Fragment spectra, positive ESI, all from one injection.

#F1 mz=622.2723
[215.107 999] C14H15O2+
[173.096 768] C12H13O+
[233.117 656] C14H17O3+
[187.112 425] C13H15O+
[145.101 259] C11H13+
[205.123 230] C13H17O2+
[133.065 203] C9H9O+
[121.065 196] C8H9O+
[337.128 169] C17H21O7+
[105.070 157] C8H9+
[197.097 139] C14H13O+
[159.117 108] C12H15+
[355.140 102] C17H23O8+
[97.065 74] C6H9O+
[177.055 65] C10H9O3+
[125.060 62] C7H9O2+
[159.080 60] C11H11O+
[169.101 51] C13H13+
[107.049 26]
[143.070 25]
[499.185 25]
[143.086 24]
[251.127 23]
[145.065 21]
Interpretation: Best ion formula, uncertain: C27H44NO15+. Eluted at 185 s.

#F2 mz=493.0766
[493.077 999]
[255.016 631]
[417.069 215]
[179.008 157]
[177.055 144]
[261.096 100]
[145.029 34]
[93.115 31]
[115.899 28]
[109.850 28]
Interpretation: Formula candidates: C17H21N2O13S+ (83% of fragment height). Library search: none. Eluted at 178 s.

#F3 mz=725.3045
[371.124 999] C19H19N2O6+
[339.098 524]
[536.201 250]
[166.087 231] C9H12NO2+
[138.092 221] C8H12NO+
[357.108 195] C18H17N2O6+
[504.176 116] C27H26N3O7+
[194.081 112] C10H12NO3+
[311.103 111] C17H15N2O4+
[522.188 103] C27H28N3O8+
[212.092 102] C10H14NO4+
[496.173 93]
[528.196 79] C26H30N3O9+ (C10H15NO3 lost)
[204.066 47] C11H10NO3+
[295.107 40] C17H15N2O3+
[476.180 39]
[399.154 34]
[325.122 33]
[191.032 33]
[460.192 32]
[339.060 30]
[220.098 27]
[321.087 24]
[120.082 23]
[268.912 22]
[352.886 22]
Interpretation: Best ion formula, uncertain: C36H45N4O12+. This ion alone may not settle the call. Eluted at 172 s.

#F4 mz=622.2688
[215.107 999] C14H15O2+
[205.123 755] C13H17O2+
[233.117 504] C14H17O3+
[173.096 407] C12H13O+
[145.101 405] C11H13+
[187.112 396] C13H15O+
[465.184 279] C19H31NO12+•
[105.070 232] C8H9+
[159.117 170] C12H15+
[337.128 165] C17H21O7+
[449.190 126] C19H31NO11+•
[464.185 66]
[121.065 60] C8H9O+
[499.181 59]
[161.097 58] C11H13O+
[197.096 57] C14H13O+
[355.140 50] C17H23O8+
[447.177 47]
[189.128 45] C13H17O+
[133.065 45] C9H9O+
[405.166 36]
[159.080 34]
[312.107 33]
[169.102 33]
[448.185 33]
[556.160 33]
[131.086 31]
[377.434 27]
Interpretation: Best ion formula, uncertain: C27H44NO15+. Eluted at 193 s.

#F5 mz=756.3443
[215.107 999] C14H15O2+
[173.096 719] C12H13O+
[233.117 561] C14H17O3+
[205.123 550] C13H17O2+
[187.112 499] C13H15O+
[145.101 441] C11H13+
[105.070 247] C8H9+
[193.123 224] C12H17O2+
[121.065 165] C8H9O+
[197.096 165] C14H13O+
[133.065 133] C9H9O+
[159.117 122] C12H15+
[223.132 116]
[337.128 106] C17H21O7+
[355.140 75] C17H23O8+
[169.101 67] C13H13+
[97.065 57] C6H9O+
[159.080 47] C11H11O+
[143.070 34]
[184.074 31]
[125.060 27]
[161.096 21]
[499.179 20]
Interpretation: Best ion formula, uncertain: C36H54NO16+. Eluted at 197 s.

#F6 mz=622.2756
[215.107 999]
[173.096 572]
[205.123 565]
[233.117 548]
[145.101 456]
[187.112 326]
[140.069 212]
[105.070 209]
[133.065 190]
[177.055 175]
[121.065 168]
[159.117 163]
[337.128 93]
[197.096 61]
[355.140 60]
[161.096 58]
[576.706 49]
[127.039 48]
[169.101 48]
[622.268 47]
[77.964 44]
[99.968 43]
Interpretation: Formula candidates: C29H46NNaO10P+ (98% of fragment height). The first would be C29H46NO10P as [M+Na]+. If C29H46NNaO10P+: peaks explained: 337.128 C17H21O7+, 233.117 C14H17O3+, 215.107 C14H15O2+, 205.123 C13H17O2+, 197.096 C14H13O+, 187.112 C13H15O+, 177.055 C10H9O3+, 173.096 C12H13O+, 169.101 C13H13+, 161.096 C11H13O+, 159.117 C12H15+, 145.101 C11H13+, 140.069 C5H11NNaO2+, 133.065 C9H9O+, 127.039 C6H7O3+, 121.065 C8H9O+, 105.070 C8H9+. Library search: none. Eluted at 187 s.

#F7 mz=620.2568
[215.107 999] C14H15O2+
[173.096 845] C12H13O+
[233.118 640] C14H17O3+
[187.112 400] C13H15O+
[145.102 309] C11H13+
[121.065 246] C8H9O+
[205.122 215] C13H17O2+
[133.065 179] C9H9O+
[105.070 174] C8H9+
[159.117 162] C12H15+
[337.127 74] C17H21O7+
[159.080 67] C11H11O+
[197.097 61] C14H13O+
[542.502 51]
[610.691 48]
[125.060 45] C7H9O2+
[87.103 36]
Interpretation: Ion C27H42NO15+, likely [M+NH4]+ of C27H38O15; structure open. Eluted at 190 s.

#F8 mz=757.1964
[163.039 999] C9H7O3+
[313.070 626] C17H13O6+
[283.060 254] C16H11O5+
[147.044 226] C9H7O2+
[337.070 216] C19H13O6+
[433.114 162] C21H21O10+
[415.103 116] C21H19O9+
[367.082 102] C20H15O7+
[397.093 95] C21H17O8+
[379.082 94] C21H15O7+
[307.082 91] C15H15O7+
[145.029 86] C9H5O2+
[329.066 85] C17H13O7+
[299.054 44] C16H11O6+
[135.044 39]
[349.071 36]
[395.073 30]
[353.065 28]
[752.132 25]
[119.049 25]
[361.070 24]
[188.818 24]
[309.075 24]
[77.096 21]
Interpretation: [M+H]+ of C36H36O18; a weak lead is O=C(C=Cc1ccc(O)c(O)c1)OCC1OC(OC2C(c3c(O)cc4oc(-c5ccc(O)cc5)cc(=O)c4c3O)OC(CO)C(O)C2O)C(O)C(O)C1O or something close to it. Class: Flavonoids. Eluted at 157 s.
Chance of each structure for C36H36O18 [M+H]+: O=C(C=Cc1ccc(O)c(O)c1)OCC1OC(OC2C(c3c(O)cc4oc(-c5ccc(O)cc5)cc(=O)c4c3O)OC(CO)C(O)C2O)C(O)C(O)C1O: 23%; Isovitexin 7-O-(6'''-caffeoyl)-glucopyranoside, O=C(C=Cc1ccc(O)c(O)c1)OCC1OC(Oc2cc3oc(-c4ccc(O)cc4)cc(=O)c3c(O)c2C2OC(CO)C(O)C(O)C2O)C(O)C(O)C1O: 8%; other: 69%

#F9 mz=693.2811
[319.129 999] C16H19N2O5+
[301.118 871] C16H17N2O4+
[259.108 417] C14H15N2O3+
[371.124 385] C19H19N2O6+
[339.098 212] C18H15N2O5+
[204.066 200] C11H10NO3+
[337.139 149] C16H21N2O6+
[166.086 148] C9H12NO2+
[311.102 90] C17H15N2O4+
[138.092 89] C8H12NO+
[325.121 85]
[357.109 80] C18H17N2O6+
[504.175 73]
[110.097 47] C7H12N+
[536.200 44]
[255.113 43] C15H15N2O2+
[146.060 43] C9H8NO+
[273.123 41] C15H17N2O3+
[279.091 25]
[172.040 24]
[303.091 23]
Interpretation: Ion C35H41N4O11+, likely [M+H]+ of C35H40N4O11; structure open. Eluted at 170 s.

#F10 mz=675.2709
[150.092 999] C9H12NO+
[472.150 729] C26H22N3O6+
[504.178 448] C27H26N3O7+ (C8H13NO3 lost)
[486.165 411] C27H24N3O6+ (C8H15NO4 lost)
[454.140 339] C26H20N3O5+
[166.087 311] C9H12NO2+
[460.188 293] C26H26N3O5+
[488.181 288] C27H26N3O6+ (C8H13NO4 lost)
[136.076 241] C8H10NO+
[148.076 240] C9H10NO+
[442.176 240] C26H24N3O4+
[643.234 237]
[599.254 235]
[625.229 214] C34H33N4O8+ (CH6O2 lost)
[657.258 209] C35H37N4O9+ (H2O lost)
[492.176 123] C26H26N3O7+ (C9H13NO3 lost)
[138.091 113] C8H12NO+
[428.161 107] C25H22N3O4+
[400.166 103] C24H22N3O3+
[468.155 100] C27H22N3O5+
[639.247 94] C35H35N4O8+ (2 H2O lost)
[474.167 90] C26H24N3O6+
[277.096 86] C17H13N2O2+
[518.195 85]
[120.081 75] C8H10N+
[487.171 74]
[108.081 72] C7H10N+
[251.116 57]
Interpretation: Ion C35H39N4O10+, likely [M+H]+ of C35H38N4O10; structure open. Class: Tetrapyrroles and derivatives. Eluted at 204 s.

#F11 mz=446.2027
[145.101 999] C11H13+
[163.112 272] C11H15O+
[249.148 251] C15H21O3+ (C5H11NO7 lost)
[267.158 247] C15H23O4+ (C5H9NO6 lost)
[231.138 159] C15H19O2+
[198.120 100]
[197.117 91] C11H17O3+
[85.029 90] C4H5O2+
[203.143 80] C14H19O+
[163.039 74] C9H7O3+
[127.039 73] C6H7O3+
[105.018 71] C3H5O4+
[97.029 70] C5H5O2+
[117.070 68] C9H9+
[221.154 52] C14H21O2+
[187.112 52] C13H15O+
[186.240 48]
[237.260 46]
[105.070 44] C8H9+
[185.133 43] C14H17+
Interpretation: Best ion formula, uncertain: C20H32NO10+. Eluted at 154 s.

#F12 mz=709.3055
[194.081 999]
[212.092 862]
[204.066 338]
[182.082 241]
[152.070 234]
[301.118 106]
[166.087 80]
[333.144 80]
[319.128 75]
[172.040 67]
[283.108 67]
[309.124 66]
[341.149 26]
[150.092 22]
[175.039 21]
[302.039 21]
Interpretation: By mass alone: 166.087 C9H12NO2+. Formula candidates: C29H50N4O14P+ (96% of fragment height). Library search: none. Eluted at 195 s.

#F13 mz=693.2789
[319.129 999] C16H19N2O5+
[301.118 884] C16H17N2O4+
[259.108 351] C14H15N2O3+
[337.138 145]
[371.125 135] C19H19N2O6+
[204.066 119] C11H10NO3+
[273.126 47]
[325.120 46]
[138.092 46] C8H12NO+
[618.379 37]
[499.277 34]
[185.190 28]
[144.115 26]
Interpretation: Ion C35H41N4O11+, likely [M+H]+ of C35H40N4O11; structure open. Class: Tetrapyrroles and derivatives. Eluted at 165 s.
Chance of each structure for C35H40N4O11 [M+H]+: COC(=O)C1C(=O)c2c([nH]c(Cc3[nH]c(C=O)c(C)c3CCO)c2C)C1c1[nH]c(C=C2NC(=O)C(C(O)CO)=C2CO)c(C)c1CCC(=O)O (in silico): 11%; other: 89%

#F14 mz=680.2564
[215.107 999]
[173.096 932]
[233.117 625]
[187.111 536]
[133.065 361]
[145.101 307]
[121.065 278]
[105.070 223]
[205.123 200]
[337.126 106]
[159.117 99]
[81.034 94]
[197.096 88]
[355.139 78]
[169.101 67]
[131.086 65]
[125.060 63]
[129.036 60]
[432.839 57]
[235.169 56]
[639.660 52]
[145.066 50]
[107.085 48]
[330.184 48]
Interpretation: Formula candidates: C32H42NO15+ (91% of fragment height). The first would be C32H38O15 as [M+NH4]+. If C32H42NO15+: fragments: 355.139 C17H23O8+, 235.169 C15H23O2+, 233.117 C14H17O3+, 215.107 C14H15O2+, 205.123 C13H17O2+, 197.096 C14H13O+, 187.111 C13H15O+, 173.096 C12H13O+, 169.101 C13H13+, 159.117 C12H15+, 145.101 C11H13+, 145.066 C10H9O+, 133.065 C9H9O+, 131.086 C10H11+, 125.060 C7H9O2+, 121.065 C8H9O+, 107.085 C8H11+, 105.070 C8H9+, 81.034 C5H5O+. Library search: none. Eluted at 197 s.

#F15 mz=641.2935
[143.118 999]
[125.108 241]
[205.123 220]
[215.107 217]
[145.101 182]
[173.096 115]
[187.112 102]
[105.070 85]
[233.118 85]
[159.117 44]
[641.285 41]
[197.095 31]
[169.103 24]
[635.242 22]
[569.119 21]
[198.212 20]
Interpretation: By mass alone: 145.101 C11H13+, 143.118 C7H15N2O+, 125.108 C7H13N2+, 105.070 C8H9+. Formula candidates: C30H45N2O13+ (79% of fragment height). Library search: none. Eluted at 191 s.

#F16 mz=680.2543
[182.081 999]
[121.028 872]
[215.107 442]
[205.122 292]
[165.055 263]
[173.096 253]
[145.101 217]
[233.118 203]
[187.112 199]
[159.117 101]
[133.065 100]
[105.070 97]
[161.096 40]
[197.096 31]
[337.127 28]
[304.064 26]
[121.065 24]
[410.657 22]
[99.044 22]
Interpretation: By mass alone: 159.117 C12H15+, 145.101 C11H13+, 105.070 C8H9+. Formula candidates: C32H42NO15+ (96% of fragment height). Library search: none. Eluted at 199 s.

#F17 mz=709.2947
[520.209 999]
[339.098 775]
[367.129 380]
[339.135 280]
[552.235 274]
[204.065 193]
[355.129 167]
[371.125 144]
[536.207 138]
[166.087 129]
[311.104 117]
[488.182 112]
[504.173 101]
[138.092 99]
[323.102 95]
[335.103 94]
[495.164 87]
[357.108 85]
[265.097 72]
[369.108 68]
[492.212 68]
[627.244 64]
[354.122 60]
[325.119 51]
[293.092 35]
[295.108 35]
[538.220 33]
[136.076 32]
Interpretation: By mass alone: 166.087 C9H12NO2+, 138.092 C8H12NO+. Formula candidates: C35H46N2NaO12+ (100% of fragment height). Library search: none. Eluted at 179 s.

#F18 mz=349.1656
[145.101 999] C11H13+
[245.154 577] C16H21O2+ (C3H4O4 lost)
[185.133 539] C14H17+ (C5H8O6 lost)
[157.101 411] C12H13+ (C7H12O6 lost)
[107.086 222] C8H11+
[199.149 205] C15H19+ (C4H6O6 lost)
[105.070 201] C8H9+
[349.164 187] C19H25O6+ (precursor)
[131.086 180] C10H11+
[143.086 97] C11H11+
[117.070 84] C9H9+
[119.086 73] C9H11+
[133.101 71] C10H13+
[183.117 67] C14H15+ (C5H10O6 lost)
[268.162 53]
[334.737 50]
[93.070 48] C7H9+
[135.086 43]
Interpretation: Best ion formula, uncertain: C19H25O6+. Eluted at 189 s.

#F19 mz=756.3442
[215.107 999] C14H15O2+
[173.096 796] C12H13O+
[233.117 678] C14H17O3+
[187.112 508] C13H15O+
[205.122 313] C13H17O2+
[145.101 296] C11H13+
[121.065 280] C8H9O+
[133.065 201] C9H9O+
[337.128 172] C17H21O7+
[105.070 169] C8H9+
[197.096 157] C14H13O+
[223.133 133] C13H19O3+
[159.117 132] C12H15+
[355.139 93] C17H23O8+
[169.101 66] C13H13+
[143.070 65] C7H11O3+
[159.081 59] C11H11O+
[499.180 55] C23H31O12+
[125.060 54] C7H9O2+
[145.065 52] C10H9O+
[93.070 51] C7H9+
[97.065 50] C6H9O+
[251.128 45] C14H19O4+
[107.049 43] C7H7O+
[99.044 38]
[79.054 37]
[161.096 36]
[149.096 34]
Interpretation: Best ion formula, uncertain: C36H54NO16+. Eluted at 203 s.

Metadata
Organism or sample type: Cucumis melo
Acquired on: Q Exactive
Study design: Melon plants were inoculated with Pseudomonas strains (1606, 3610, or both) or Bacbacillus FZB42 and compared with uninoculated controls. Metabolites were profiled in roots, stems, leaves and soil to see how bacterization alters the metabolome.
Material: leaf 4
Treatment: Pseudomonas 3610
Dataset: bacterized plants
Keywords: Bacterized plants
Repository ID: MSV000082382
